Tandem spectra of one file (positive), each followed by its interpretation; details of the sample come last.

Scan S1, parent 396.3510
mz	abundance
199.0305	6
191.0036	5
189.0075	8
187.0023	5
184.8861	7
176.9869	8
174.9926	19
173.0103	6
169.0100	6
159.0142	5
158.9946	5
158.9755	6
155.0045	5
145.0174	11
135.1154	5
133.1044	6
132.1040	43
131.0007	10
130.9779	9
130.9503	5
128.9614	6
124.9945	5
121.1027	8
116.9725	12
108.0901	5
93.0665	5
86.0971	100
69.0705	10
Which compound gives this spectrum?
A weak lead: FA 18:1 amide of leucine, C24H45NO3, [M+H]+. Confidence 0.66. RT 8.9 min.
Assigned peaks: 69.0705 C5H9+ | 86.0971 C5H12N+ | 121.1027 C9H13+ | 132.1040 C6H14NO2+

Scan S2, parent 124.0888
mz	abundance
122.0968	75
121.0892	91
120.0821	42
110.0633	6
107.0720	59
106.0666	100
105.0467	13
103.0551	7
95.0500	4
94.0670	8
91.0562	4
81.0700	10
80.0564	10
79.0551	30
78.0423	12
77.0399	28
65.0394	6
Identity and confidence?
Ion formula probably C6H10N3+. The call may need more than this one scan. Much of the strong signal is not assigned to this ion. RT 13.1 min.

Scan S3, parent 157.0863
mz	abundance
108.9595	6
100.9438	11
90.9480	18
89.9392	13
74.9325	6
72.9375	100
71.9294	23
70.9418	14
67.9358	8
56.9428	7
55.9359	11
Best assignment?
Likely inorganic or metal-containing ion. Confidence 0.80. RT 13.8 min.

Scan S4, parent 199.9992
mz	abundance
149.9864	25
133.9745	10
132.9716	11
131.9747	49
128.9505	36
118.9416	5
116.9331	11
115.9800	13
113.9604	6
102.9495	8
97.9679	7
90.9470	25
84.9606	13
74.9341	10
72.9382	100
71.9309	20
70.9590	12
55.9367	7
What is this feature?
Likely inorganic or metal-containing ion. Confidence 0.80. RT 13.6 min.

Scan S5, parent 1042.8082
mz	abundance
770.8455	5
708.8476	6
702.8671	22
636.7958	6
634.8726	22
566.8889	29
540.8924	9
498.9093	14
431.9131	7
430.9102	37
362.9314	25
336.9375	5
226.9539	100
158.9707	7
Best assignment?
Probably not a sample metabolite as such: salt cluster ion, C15H13O28F3Na15+. Confidence 0.95. RT 13.2 min.

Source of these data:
Organism or sample type: Homo sapiens
Mass spectrometer: maXis
Preparation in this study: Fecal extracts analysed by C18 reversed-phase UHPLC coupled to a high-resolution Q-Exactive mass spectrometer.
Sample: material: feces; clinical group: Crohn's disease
Dataset: IBD Severity Part 2 Human Samples
Tags: Human, IBD, Fecal, Serum
